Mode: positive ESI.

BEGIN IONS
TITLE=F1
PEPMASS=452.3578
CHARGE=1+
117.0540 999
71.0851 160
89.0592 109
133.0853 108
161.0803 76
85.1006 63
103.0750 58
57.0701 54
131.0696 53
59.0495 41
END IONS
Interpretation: [M+NH4]+ of C23H46O7; a weak lead is CCCCCCCCCCCCOCCOCCOCCOCCOCC(=O)OC or something close to it. RT 633 s.
Peaks:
57.0701: C4H9+
59.0495: C3H7O+
71.0851: C5H11+
85.1006: C6H13+
89.0592: C4H9O2+
103.0750: C5H11O2+
117.0540: C5H9O3+
131.0696: C6H11O3+
133.0853: C6H13O3+
161.0803: C7H13O4+
Possible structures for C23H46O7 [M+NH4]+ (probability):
CCCCCCCCCCCCOCCOCCOCCOCCOCC(=O)OC 61%
CCCCCCCCCCCCOCCOCCOCCOCCOCCC(=O)O 4%
other 35%

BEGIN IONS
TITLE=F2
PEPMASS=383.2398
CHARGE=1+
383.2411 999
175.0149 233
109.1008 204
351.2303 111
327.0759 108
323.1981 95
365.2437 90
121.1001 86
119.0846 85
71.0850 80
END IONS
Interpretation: Ion formula probably C21H35O6+. RT 619 s.
Peaks:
71.0850: C5H11+
109.1008: C8H13+
119.0846: C9H11+
121.1001: C9H13+
383.2411: C21H35O6+ (precursor)

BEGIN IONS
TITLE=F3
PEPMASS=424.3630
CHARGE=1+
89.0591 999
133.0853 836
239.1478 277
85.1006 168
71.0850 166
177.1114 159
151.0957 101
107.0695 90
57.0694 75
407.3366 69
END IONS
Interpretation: [M+NH4]+ of C22H46O6; probably Laureth-5, CCCCCCCCCCCCOCCOCCOCCOCCOCCO or a near isomer. RT 610 s.
Peaks:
57.0694: C4H9+
71.0850: C5H11+
85.1006: C6H13+
107.0695: C4H11O3+
151.0957: C6H15O4+
239.1478: C10H23O6+
Possible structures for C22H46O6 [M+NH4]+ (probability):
Laureth-5, CCCCCCCCCCCCOCCOCCOCCOCCOCCO 80%
other 20%

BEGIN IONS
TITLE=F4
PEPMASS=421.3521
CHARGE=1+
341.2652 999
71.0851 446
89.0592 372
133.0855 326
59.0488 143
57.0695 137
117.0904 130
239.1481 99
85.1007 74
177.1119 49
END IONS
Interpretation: Ion C23H49O6+, likely [M+H]+ of C23H48O6; structure open. RT 624 s.
Peaks:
57.0695: C4H9+
59.0488: C3H7O+
71.0851: C5H11+
85.1007: C6H13+
117.0904: C6H13O2+
239.1481: C10H23O6+
Possible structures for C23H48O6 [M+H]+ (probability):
2-[2-[2-[2-(2-tridecoxyethoxy)ethoxy]ethoxy]ethoxy]ethanol, CCCCCCCCCCCCCOCCOCCOCCOCCOCCO 30%
CC(C)CCCCCCCCCCOCCOCCOCCOCCOCCO 5%
other 65%

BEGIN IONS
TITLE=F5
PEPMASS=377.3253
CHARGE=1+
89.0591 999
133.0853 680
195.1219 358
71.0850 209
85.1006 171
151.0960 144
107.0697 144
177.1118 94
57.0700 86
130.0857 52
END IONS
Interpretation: [M+H]+ of C21H44O5; a weak lead is 2-[2-[2-(2-tridecoxyethoxy)ethoxy]ethoxy]ethanol, CCCCCCCCCCCCCOCCOCCOCCOCCO or something close to it. RT 628 s.
Peaks:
57.0700: C4H9+
71.0850: C5H11+
85.1006: C6H13+
107.0697: C4H11O3+
151.0960: C6H15O4+
195.1219: C8H19O5+
Possible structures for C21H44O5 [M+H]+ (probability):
2-[2-[2-(2-tridecoxyethoxy)ethoxy]ethoxy]ethanol, CCCCCCCCCCCCCOCCOCCOCCOCCO 57%
other 43%

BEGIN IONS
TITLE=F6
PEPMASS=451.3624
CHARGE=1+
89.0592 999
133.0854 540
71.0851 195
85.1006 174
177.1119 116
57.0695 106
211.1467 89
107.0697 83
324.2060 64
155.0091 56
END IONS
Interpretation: Ion C24H51O7+, likely [M+H]+ of C24H50O7; structure open. RT 609 s.
Peaks:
57.0695: C4H9+
71.0851: C5H11+
85.1006: C6H13+
107.0697: C4H11O3+
211.1467: C16H19+
Possible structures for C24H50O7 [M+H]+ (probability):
Hexaethylene glycol monododecyl ether, CCCCCCCCCCCCOCCOCCOCCOCCOCCOCCO 46%
CCCCCCCCCCCCC(O)COCCOCCOCCOCCOCCO 3%
other 51%

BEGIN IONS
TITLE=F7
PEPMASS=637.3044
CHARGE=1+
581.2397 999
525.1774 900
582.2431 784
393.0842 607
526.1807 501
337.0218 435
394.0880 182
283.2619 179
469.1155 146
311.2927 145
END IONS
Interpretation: Ion formula probably C33H51O8P2+. RT 630 s.
Peaks:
283.2619: C18H35O2+
311.2927: C20H39O2+
337.0218: C11H15O8P2+
393.0842: C15H23O8P2+
469.1155: C21H27O8P2+
525.1774: C25H35O8P2+
581.2397: C29H43O8P2+ loss of C4H8
Possible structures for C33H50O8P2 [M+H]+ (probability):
CC(C)(C)c1ccc(OP2(=O)OCC3(CO2)COP(=O)(Oc2ccc(C(C)(C)C)cc2C(C)(C)C)OC3)c(C(C)(C)C)c1 47%
other 53%

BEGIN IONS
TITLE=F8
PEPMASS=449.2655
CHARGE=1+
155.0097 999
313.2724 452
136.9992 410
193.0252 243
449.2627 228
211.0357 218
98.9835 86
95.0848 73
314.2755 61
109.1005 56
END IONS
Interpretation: Candidate ion formulas, none certain: C22H42O7P+, score 0.40. Fragments with one fitting formula: 109.1005 C8H13+, 95.0848 C7H11+. RT 617 s.

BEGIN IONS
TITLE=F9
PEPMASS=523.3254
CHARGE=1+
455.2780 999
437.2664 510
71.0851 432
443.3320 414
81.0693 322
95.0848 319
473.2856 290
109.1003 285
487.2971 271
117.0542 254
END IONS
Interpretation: Ion C29H47O8+, likely [M+H]+ of C29H46O8; structure open. A better scan would help confirm this. RT 629 s.
Peaks:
71.0851: C5H11+
81.0693: C6H9+
95.0848: C7H11+
109.1003: C8H13+
117.0542: C5H9O3+
437.2664: C28H37O4+ loss of CH10O4
455.2780: C28H39O5+ loss of CH8O3

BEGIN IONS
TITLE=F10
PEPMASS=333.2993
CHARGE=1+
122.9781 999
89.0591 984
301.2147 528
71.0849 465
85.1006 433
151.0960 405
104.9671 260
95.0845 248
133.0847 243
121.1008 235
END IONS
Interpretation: Ion C19H41O4+, likely [M+H]+ of C19H40O4; structure open. RT 629 s.
Peaks:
71.0849: C5H11+
85.1006: C6H13+
95.0845: C7H11+
121.1008: C9H13+
151.0960: C6H15O4+
Possible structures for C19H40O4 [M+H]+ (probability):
2-[2-(2-tridecoxyethoxy)ethoxy]ethanol, CCCCCCCCCCCCCOCCOCCOCCO 26%
other 74%

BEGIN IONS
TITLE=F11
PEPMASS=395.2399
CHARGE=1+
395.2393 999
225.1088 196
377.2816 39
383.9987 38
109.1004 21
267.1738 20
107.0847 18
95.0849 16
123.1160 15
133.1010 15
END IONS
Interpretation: Ion C20H36NaO6+, likely [M+Na]+ of C20H36O6; structure open. Another ion of the same compound would help confirm this. RT 612 s.
Peaks:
95.0849: C7H11+
107.0847: C8H11+
109.1004: C8H13+
123.1160: C9H15+
133.1010: C10H13+
225.1088: C10H18NaO4+
267.1738: C19H23O+
395.2393: C20H36NaO6+ (precursor)

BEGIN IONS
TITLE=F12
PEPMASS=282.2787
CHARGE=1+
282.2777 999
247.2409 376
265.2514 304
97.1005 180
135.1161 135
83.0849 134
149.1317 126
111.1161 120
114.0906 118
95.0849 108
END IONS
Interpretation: Tentatively the lipid FA 18:1 amide (C18H35NO, [M+H]+). RT 637 s.
Peaks:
83.0849: C6H11+
95.0849: C7H11+
97.1005: C7H13+
111.1161: C8H15+
114.0906: C6H12NO+
135.1161: C10H15+
149.1317: C11H17+
247.2409: C18H31+ loss of H2O + NH3
265.2514: C18H33O+ loss of NH3
282.2777: C18H36NO+ (precursor)

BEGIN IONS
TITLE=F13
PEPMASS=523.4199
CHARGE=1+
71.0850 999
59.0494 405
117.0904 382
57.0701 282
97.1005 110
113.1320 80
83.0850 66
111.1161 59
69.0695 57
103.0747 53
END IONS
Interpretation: Ion formula probably C28H59O8+. RT 632 s.
Peaks:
57.0701: C4H9+
59.0494: C3H7O+
69.0695: C5H9+
71.0850: C5H11+
83.0850: C6H11+
97.1005: C7H13+
103.0747: C5H11O2+
111.1161: C8H15+
113.1320: C8H17+
117.0904: C6H13O2+

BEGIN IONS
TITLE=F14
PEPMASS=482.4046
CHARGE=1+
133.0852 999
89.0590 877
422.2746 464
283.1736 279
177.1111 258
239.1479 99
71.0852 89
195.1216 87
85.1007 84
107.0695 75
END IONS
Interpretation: [M+NH4]+ of C25H52O7; a weak lead is CCCCCCCCCCCCCOCCOCCOCCOCCOCCOCCO or something close to it. RT 627 s.
Peaks:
71.0852: C5H11+
85.1007: C6H13+
107.0695: C4H11O3+
195.1216: C8H19O5+
239.1479: C10H23O6+
283.1736: C12H27O7+
Possible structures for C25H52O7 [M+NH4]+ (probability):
CCCCCCCCCCCCCOCCOCCOCCOCCOCCOCCO 30%
other 70%

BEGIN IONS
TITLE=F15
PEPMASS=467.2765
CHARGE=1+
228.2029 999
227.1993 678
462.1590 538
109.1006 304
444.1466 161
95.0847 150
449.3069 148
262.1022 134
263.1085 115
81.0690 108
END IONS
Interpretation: Fragments with one fitting formula: 109.1006 C8H13+, 95.0847 C7H11+, 81.0690 C6H9+. RT 613 s.

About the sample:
Source given for the study: environmental samples
Instrument: LTQ Orbitrap Elite
Latitude and longitude as deposited: 32.58 N, 117.14 W
Method: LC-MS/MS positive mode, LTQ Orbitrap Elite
Setting: pier ocean water
Extract: PPL solid-phase extraction
Material: seawater or river water
Site: Imperial Beach
Study: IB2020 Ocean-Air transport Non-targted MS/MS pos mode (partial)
